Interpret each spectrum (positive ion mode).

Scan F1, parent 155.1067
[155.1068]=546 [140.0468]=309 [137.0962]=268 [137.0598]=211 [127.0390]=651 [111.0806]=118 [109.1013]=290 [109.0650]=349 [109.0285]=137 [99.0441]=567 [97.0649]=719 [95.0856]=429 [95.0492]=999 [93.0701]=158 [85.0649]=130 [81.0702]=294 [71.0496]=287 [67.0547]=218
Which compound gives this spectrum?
Likely formula C9H14O2 ([M+H]+, ion C9H15O2+). (p = 0.83). RT 98 s.
Fragment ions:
m/z 155.1068 precursor
m/z 137.0962 C9H13O+ (loss of H2O)
m/z 111.0806 C7H11O+ (loss of C2H4O)
m/z 109.1013 C8H13+ (loss of CH2O2)
m/z 109.0650 C7H9O+ (loss of C2H6O)
m/z 99.0441 C5H7O2+ (loss of C4H8)
m/z 97.0649 C6H9O+ (loss of C3H6O)
m/z 95.0856 C7H11+ (loss of C2H4O2)
m/z 95.0492 C6H7O+ (loss of C3H8O)
m/z 93.0701 C7H9+ (loss of C2H6O2)
m/z 85.0649 C5H9O+ (loss of C4H6O)
m/z 81.0702 C6H9+ (loss of C3H6O2)
m/z 71.0496 C4H7O+ (loss of C5H8O)
m/z 67.0547 C5H7+ (loss of C4H8O2)

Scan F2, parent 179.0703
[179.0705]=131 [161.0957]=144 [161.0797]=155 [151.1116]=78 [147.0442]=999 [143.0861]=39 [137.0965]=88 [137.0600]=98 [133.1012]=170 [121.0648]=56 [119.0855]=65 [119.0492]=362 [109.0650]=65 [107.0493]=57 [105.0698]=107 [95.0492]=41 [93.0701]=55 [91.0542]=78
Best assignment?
Tentatively Methyl 4-hydroxycinnamate, COC(=O)C=Cc1ccc(O)cc1 or a related isomer (C10H10O3, [M+H]+). (p = 0.53). RT 96 s.
Fragment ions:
m/z 179.0705 precursor
m/z 147.0442 C9H7O2+ (loss of CH4O)
m/z 137.0600 C8H9O2+ (loss of C2H2O)
m/z 121.0648 C8H9O+ (loss of C2H2O2)
m/z 119.0492 C8H7O+ (loss of C2H4O2)
m/z 109.0650 C7H9O+ (loss of C3H2O2)
m/z 107.0493 C7H7O+ (loss of C3H4O2)
m/z 105.0698 C8H9+ (loss of C2H2O3)
m/z 95.0492 C6H7O+ (loss of C4H4O2)
m/z 93.0701 C7H9+ (loss of C3H2O3)
m/z 91.0542 C7H7+ (loss of C3H4O3)
Structure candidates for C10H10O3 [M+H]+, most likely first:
0.39 Methyl 4-hydroxycinnamate, COC(=O)C=Cc1ccc(O)cc1
0.07 Coniferyl aldehyde, COc1cc(C=CC=O)ccc1O
0.54 none of these

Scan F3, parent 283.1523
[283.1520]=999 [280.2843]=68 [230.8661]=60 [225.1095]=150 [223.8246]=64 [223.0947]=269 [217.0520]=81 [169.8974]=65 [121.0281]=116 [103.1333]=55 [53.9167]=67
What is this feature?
Tentative composition C13H24NaO5+. A better scan would help confirm this. (p = 0.85). RT 51 s.
Fragment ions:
m/z 283.1520 precursor
m/z 225.1095 C10H18NaO4+ (loss of C3H6O)
m/z 223.0947 C10H16NaO4+ (loss of C3H8O)
m/z 121.0281 C7H5O2+ (loss of C6H19NaO3)

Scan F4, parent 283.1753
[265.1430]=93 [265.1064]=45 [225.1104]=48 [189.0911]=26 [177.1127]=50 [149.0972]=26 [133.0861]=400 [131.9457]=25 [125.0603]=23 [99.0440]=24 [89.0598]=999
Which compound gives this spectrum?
[M+H]+ of C12H26O7, probably Hexaethylene glycol, OCCOCCOCCOCCOCCOCCO. (p = 0.81). RT 97 s.
Fragment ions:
m/z 177.1127 C8H17O4+ from *CCOCCOCCOCCO
m/z 133.0861 C6H13O3+ from *CCOCCOCCO
m/z 89.0598 C4H9O2+ from *CCOCCO
Structure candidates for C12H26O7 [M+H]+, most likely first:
0.81 Hexaethylene glycol, OCCOCCOCCOCCOCCOCCO
0.19 none of these

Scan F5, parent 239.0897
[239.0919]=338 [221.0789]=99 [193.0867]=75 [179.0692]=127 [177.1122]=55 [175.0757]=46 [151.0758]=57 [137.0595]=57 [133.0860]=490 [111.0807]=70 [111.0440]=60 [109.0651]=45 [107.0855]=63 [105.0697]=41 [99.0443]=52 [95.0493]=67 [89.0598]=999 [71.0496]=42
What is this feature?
Likely formula C10H16O5 ([M+Na]+, ion C10H16NaO5+). (p = 0.90). RT 55 s.
Fragment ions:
m/z 239.0919 precursor
m/z 221.0789 C10H14NaO4+ (loss of H2O)
m/z 151.0758 C9H11O2+ (loss of CH5NaO3)
m/z 137.0595 C8H9O2+ (loss of C2H7NaO3)
m/z 133.0860 C6H13O3+ (loss of C4H3NaO2)
m/z 111.0807 C7H11O+ (loss of C3H5NaO4)
m/z 111.0440 C6H7O2+ (loss of C4H9NaO3)
m/z 109.0651 C7H9O+ (loss of C3H7NaO4)
m/z 107.0855 C8H11+ (loss of C2H5NaO5)
m/z 105.0697 C8H9+ (loss of C2H7NaO5)
m/z 99.0443 C5H7O2+ (loss of C5H9NaO3)
m/z 95.0493 C6H7O+ (loss of C4H9NaO4)
m/z 89.0598 C4H9O2+ (loss of C6H7NaO3)
m/z 71.0496 C4H7O+ (loss of C6H9NaO4)

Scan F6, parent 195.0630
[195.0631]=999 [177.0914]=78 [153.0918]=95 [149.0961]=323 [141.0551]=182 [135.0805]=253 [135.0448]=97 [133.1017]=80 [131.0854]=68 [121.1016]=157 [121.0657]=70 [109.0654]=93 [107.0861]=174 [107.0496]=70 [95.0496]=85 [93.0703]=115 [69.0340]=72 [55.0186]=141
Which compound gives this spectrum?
Tentative composition C8H12NaO4+. RT 77 s.

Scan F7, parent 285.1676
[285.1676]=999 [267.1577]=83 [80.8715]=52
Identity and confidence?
Tentative composition C13H26NaO5+. A better scan would help confirm this. (p = 0.70). RT 49 s.
Fragment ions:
m/z 285.1676 precursor
m/z 267.1577 C13H24NaO4+ (loss of H2O)

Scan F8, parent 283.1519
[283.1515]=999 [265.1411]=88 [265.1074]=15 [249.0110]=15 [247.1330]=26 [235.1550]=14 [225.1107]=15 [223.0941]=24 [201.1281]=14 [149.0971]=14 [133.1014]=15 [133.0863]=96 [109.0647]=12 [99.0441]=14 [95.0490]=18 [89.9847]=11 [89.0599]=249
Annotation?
Likely formula C13H24O5 ([M+Na]+, ion C13H24NaO5+). (p = 0.71). RT 82 s.
Fragment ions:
m/z 283.1515 precursor
m/z 265.1411 C13H22NaO4+ (loss of H2O)
m/z 235.1550 C11H23O5+ (loss of C2HNa)
m/z 225.1107 C10H18NaO4+ (loss of C3H6O)
m/z 223.0941 C10H16NaO4+ (loss of C3H8O)
m/z 149.0971 C10H13O+ (loss of C3H11NaO4)
m/z 133.1014 C10H13+ (loss of C3H11NaO5)
m/z 133.0863 C6H13O3+ (loss of C7H11NaO2)
m/z 109.0647 C7H9O+ (loss of C6H15NaO4)
m/z 99.0441 C5H7O2+ (loss of C8H17NaO3)
m/z 95.0490 C6H7O+ (loss of C7H17NaO4)
m/z 89.0599 C4H9O2+ (loss of C9H15NaO3)

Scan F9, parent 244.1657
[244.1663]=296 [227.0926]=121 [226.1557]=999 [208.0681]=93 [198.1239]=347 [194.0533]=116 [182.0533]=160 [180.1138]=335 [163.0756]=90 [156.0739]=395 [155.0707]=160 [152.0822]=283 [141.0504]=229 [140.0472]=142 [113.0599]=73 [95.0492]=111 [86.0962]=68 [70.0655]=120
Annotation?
Tentative composition C11H22N3O3+. The call may need more than this one scan. (p = 0.55). RT 63 s.
Fragment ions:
m/z 244.1663 precursor
m/z 226.1557 C11H20N3O2+ (loss of H2O)
m/z 198.1239 C9H16N3O2+ (loss of C2H6O)
m/z 180.1138 C9H14N3O+ (loss of C2H8O2)
m/z 155.0707 C8H11O3+ (loss of C3H11N3)
m/z 140.0472 C7H8O3+•
m/z 113.0599 C6H9O2+ (loss of C5H13N3O)
m/z 95.0492 C6H7O+ (loss of C5H15N3O2)
m/z 86.0962 C5H12N+ (loss of C6H10N2O3)
m/z 70.0655 C4H8N+ (loss of C7H14N2O3)

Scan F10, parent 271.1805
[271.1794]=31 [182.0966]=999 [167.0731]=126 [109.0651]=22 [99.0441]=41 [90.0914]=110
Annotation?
[M+H]+ of C17H22N2O, probably Doxylamine, CN(C)CCOC(C)(c1ccccc1)c1ccccn1. (p = 0.87). RT 100 s.
Fragment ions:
m/z 271.1794 precursor
m/z 182.0966 C13H12N+ from *C(C)(c1ccccc1)c1ccccn1
m/z 167.0731 C12H9N+•
m/z 90.0914 C4H12NO+ from *OCCN(C)C
Structure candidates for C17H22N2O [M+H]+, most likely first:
0.87 Doxylamine, CN(C)CCOC(C)(c1ccccc1)c1ccccn1
0.13 none of these

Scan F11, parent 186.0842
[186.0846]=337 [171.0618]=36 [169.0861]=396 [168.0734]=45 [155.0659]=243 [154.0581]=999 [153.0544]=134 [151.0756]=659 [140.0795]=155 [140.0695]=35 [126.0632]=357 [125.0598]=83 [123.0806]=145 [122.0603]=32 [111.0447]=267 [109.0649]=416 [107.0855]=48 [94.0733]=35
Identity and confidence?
The ion is C9H13O4+. What was isolated is the M+1 isotope of that ion. RT 95 s.

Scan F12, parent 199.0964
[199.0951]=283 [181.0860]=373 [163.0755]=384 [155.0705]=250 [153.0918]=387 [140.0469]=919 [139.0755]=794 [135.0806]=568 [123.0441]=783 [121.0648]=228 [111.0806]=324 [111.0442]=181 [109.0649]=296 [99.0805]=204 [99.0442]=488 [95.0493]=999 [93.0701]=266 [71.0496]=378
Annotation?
Likely formula C10H14O4 ([M+H]+, ion C10H15O4+). A better scan would help confirm this. (p = 0.80). RT 42 s.
Fragment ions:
m/z 199.0951 precursor
m/z 181.0860 C10H13O3+ (loss of H2O)
m/z 163.0755 C10H11O2+ (loss of 2 H2O)
m/z 155.0705 C8H11O3+ (loss of C2H4O)
m/z 153.0918 C9H13O2+ (loss of CH2O2)
m/z 140.0469 C7H8O3+•
m/z 139.0755 C8H11O2+ (loss of C2H4O2)
m/z 135.0806 C9H11O+ (loss of CH2O2 + H2O)
m/z 123.0441 C7H7O2+ (loss of C3H8O2)
m/z 121.0648 C8H9O+ (loss of C2H6O3)
m/z 111.0806 C7H11O+ (loss of C3H4O3)
m/z 111.0442 C6H7O2+ (loss of C4H8O2)
m/z 109.0649 C7H9O+ (loss of C3H6O3)
m/z 99.0805 C6H11O+ (loss of C4H4O3)
m/z 99.0442 C5H7O2+ (loss of C5H8O2)
m/z 95.0493 C6H7O+ (loss of C4H8O3)
m/z 93.0701 C7H9+ (loss of C3H6O4)
m/z 71.0496 C4H7O+ (loss of C6H8O3)

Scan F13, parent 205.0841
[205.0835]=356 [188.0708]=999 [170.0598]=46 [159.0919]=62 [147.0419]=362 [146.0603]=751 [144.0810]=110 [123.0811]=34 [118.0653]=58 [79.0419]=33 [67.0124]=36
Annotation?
By mass alone: 159.0919 C10H11N2+. No confident formula. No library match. RT 66 s.

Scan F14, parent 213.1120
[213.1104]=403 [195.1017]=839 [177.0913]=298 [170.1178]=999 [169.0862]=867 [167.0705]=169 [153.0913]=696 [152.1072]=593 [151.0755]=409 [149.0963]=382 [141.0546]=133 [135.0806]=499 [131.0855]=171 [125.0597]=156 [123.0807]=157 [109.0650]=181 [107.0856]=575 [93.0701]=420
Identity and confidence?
The ion is C11H17O4+. (p = 0.99). RT 73 s.
Fragment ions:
m/z 213.1104 precursor
m/z 195.1017 C11H15O3+ (loss of H2O)
m/z 177.0913 C11H13O2+ (loss of 2 H2O)
m/z 169.0862 C9H13O3+ (loss of C2H4O)
m/z 167.0705 C9H11O3+ (loss of C2H6O)
m/z 153.0913 C9H13O2+ (loss of C2H4O2)
m/z 151.0755 C9H11O2+ (loss of C2H6O2)
m/z 149.0963 C10H13O+ (loss of CH2O2 + H2O)
m/z 141.0546 C7H9O3+ (loss of C4H8O)
m/z 135.0806 C9H11O+ (loss of C2H6O3)
m/z 131.0855 C10H11+ (loss of CH6O4)
m/z 125.0597 C7H9O2+ (loss of C4H8O2)
m/z 109.0650 C7H9O+ (loss of C4H8O3)
m/z 107.0856 C8H11+ (loss of C3H6O4)
m/z 93.0701 C7H9+ (loss of C4H8O4)

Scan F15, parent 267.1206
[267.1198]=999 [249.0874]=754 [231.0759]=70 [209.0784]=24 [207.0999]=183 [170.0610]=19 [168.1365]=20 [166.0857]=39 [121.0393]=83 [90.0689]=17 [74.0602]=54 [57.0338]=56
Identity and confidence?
Tentative composition C12H20NaO5+. RT 54 s.

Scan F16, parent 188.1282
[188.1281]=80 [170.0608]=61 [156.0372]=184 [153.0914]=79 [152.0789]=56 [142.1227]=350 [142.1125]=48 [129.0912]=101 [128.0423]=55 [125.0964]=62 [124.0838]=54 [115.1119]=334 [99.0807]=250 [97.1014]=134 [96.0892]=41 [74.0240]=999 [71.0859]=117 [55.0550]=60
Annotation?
[M+H]+ of C9H17NO3; best candidate, uncertain: 2-amino-4-oxononanoic acid, CCCCCC(=O)CC(N)C(=O)O. (p = 0.66). RT 95 s.
Fragment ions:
m/z 188.1281 precursor
m/z 153.0914 C9H13O2+ (loss of H2O + NH3)
m/z 142.1227 C8H16NO+ (loss of CH2O2)
m/z 129.0912 C7H13O2+ (loss of C2H5NO)
m/z 125.0964 C8H13O+ (loss of CH5NO2)
m/z 115.1119 C7H15O+ (loss of C2H3NO2)
m/z 99.0807 C6H11O+ (loss of C3H7NO2)
m/z 97.1014 C7H13+ (loss of C2H5NO3)
m/z 74.0240 C2H4NO2+ (loss of C7H14O)
m/z 71.0859 C5H11+ (loss of C4H7NO3)
m/z 55.0550 C4H7+ (loss of C5H11NO3)
Structure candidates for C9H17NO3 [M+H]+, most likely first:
0.66 2-amino-4-oxononanoic acid, CCCCCC(=O)CC(N)C(=O)O
0.34 none of these

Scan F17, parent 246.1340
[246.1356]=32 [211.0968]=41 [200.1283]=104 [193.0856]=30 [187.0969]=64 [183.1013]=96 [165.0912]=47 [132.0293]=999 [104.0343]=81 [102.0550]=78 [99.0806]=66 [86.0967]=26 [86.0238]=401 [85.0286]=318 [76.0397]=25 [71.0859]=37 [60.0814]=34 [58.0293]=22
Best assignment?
Likely formula C11H19NO5 ([M+H]+, ion C11H20NO5+). (p = 0.86). RT 89 s.
Fragment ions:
m/z 246.1356 precursor
m/z 211.0968 C11H15O4+ (loss of H2O + NH3)
m/z 200.1283 C10H18NO3+ (loss of CH2O2)
m/z 187.0969 C9H15O4+ (loss of C2H5NO)
m/z 183.1013 C10H15O3+ (loss of CH5NO2)
m/z 165.0912 C10H13O2+ (loss of CH7NO3)
m/z 132.0293 C4H6NO4+ (loss of C7H14O)
m/z 104.0343 C3H6NO3+ (loss of C8H14O2)
m/z 102.0550 C4H8NO2+ (loss of C7H12O3)
m/z 99.0806 C6H11O+ (loss of C5H9NO4)
m/z 86.0238 C3H4NO2+ (loss of C8H16O3)
m/z 85.0286 C4H5O2+ (loss of C7H15NO3)
Structure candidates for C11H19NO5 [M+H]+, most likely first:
0.12 CCCCCC(=O)CC(NCC(=O)O)C(=O)O (in silico)
0.88 none of these

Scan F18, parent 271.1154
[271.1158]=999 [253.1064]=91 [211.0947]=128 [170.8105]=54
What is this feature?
The ion is C11H20NaO6+. RT 50 s.

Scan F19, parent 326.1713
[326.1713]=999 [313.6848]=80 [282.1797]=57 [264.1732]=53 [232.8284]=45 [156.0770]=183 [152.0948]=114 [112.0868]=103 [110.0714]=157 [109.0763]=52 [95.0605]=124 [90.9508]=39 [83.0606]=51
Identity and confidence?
Likely formula C15H23N3O5 ([M+H]+, ion C15H24N3O5+). Class: Carboxylic acids and derivatives. (p = 0.82). RT 86 s.
Fragment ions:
m/z 326.1713 precursor
m/z 156.0770 C6H10N3O2+ (loss of C9H14O3)
m/z 152.0948 C8H12N2O+•
m/z 112.0868 C5H10N3+
m/z 110.0714 C5H8N3+
m/z 109.0763 C6H9N2+
m/z 95.0605 C5H7N2+
m/z 83.0606 C4H7N2+
Structure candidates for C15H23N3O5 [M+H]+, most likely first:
0.18 O=C(O)CCCCCCCC(=O)NC(Cc1cnc[nH]1)C(=O)O (in silico)
0.82 none of these

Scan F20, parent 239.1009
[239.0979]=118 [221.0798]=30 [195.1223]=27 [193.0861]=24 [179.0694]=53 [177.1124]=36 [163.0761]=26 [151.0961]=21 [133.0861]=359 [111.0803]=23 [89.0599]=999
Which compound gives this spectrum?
Likely formula C9H16N2O4 ([M+Na]+, ion C9H16N2NaO4+). (p = 0.76). RT 54 s.
Fragment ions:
m/z 239.0979 precursor
m/z 133.0861 C6H13O3+ (loss of C3H3N2NaO)
m/z 89.0599 C4H9O2+ (loss of C5H7N2NaO2)

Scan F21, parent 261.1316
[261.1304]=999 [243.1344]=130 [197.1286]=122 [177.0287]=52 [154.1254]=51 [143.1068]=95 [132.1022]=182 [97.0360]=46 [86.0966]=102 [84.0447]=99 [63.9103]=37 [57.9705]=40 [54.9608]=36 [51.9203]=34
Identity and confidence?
By mass alone: 143.1068 C8H15O2+, 132.1022 C6H14NO2+, 86.0966 C5H12N+, 84.0447 C4H6NO+. Commonly read as 86.0966 (leucine or isoleucine immonium), 84.0447 (glutamate or glutamine fragment), though other structures fit. No confident formula. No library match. RT 41 s.

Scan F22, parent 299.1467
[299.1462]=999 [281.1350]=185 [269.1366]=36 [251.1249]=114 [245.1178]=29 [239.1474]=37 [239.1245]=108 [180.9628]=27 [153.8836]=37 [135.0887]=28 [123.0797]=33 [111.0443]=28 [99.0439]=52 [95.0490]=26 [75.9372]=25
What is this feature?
Likely formula C13H24O6 ([M+Na]+, ion C13H24NaO6+). RT 90 s.

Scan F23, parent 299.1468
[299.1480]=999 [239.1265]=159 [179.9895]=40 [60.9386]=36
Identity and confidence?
Tentative composition C13H24NaO6+. (p = 0.79). RT 44 s.
Fragment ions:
m/z 299.1480 precursor
m/z 239.1265 C11H20NaO4+ (loss of C2H4O2)

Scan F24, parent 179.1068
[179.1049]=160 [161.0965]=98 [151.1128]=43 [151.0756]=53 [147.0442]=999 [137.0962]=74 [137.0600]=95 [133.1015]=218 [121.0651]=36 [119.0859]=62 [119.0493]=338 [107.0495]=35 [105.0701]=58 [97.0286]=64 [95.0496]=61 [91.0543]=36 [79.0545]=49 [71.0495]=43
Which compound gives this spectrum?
The ion is C11H15O2+. Some main peaks are unassigned, so the spectrum may be mixed. RT 94 s.

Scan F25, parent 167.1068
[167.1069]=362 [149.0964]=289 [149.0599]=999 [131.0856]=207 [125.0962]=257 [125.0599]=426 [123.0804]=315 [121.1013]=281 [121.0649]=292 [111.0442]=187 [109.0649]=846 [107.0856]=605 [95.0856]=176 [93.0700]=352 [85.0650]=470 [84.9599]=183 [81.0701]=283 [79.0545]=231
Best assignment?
The ion is C10H15O2+. Possibly formed in the source. (p = 1.00). RT 61 s.
Fragment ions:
m/z 167.1069 precursor
m/z 149.0964 C10H13O+ (loss of H2O)
m/z 131.0856 C10H11+ (loss of 2 H2O)
m/z 125.0962 C8H13O+ (loss of C2H2O)
m/z 125.0599 C7H9O2+ (loss of C3H6)
m/z 121.1013 C9H13+ (loss of CH2O2)
m/z 121.0649 C8H9O+ (loss of C2H6O)
m/z 111.0442 C6H7O2+ (loss of C4H8)
m/z 109.0649 C7H9O+ (loss of C3H6O)
m/z 107.0856 C8H11+ (loss of C2H4O2)
m/z 95.0856 C7H11+ (loss of C3H4O2)
m/z 93.0700 C7H9+ (loss of C3H6O2)
m/z 85.0650 C5H9O+ (loss of C5H6O)
m/z 81.0701 C6H9+ (loss of C4H6O2)
m/z 79.0545 C6H7+ (loss of C4H8O2)

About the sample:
Species: Homo sapiens
MS platform: Q Exactive
Sample metadata: material: skin swab
Title: Pharm vs Control Skin study
Keywords: Skin, Metabolomics, Drugs
Repository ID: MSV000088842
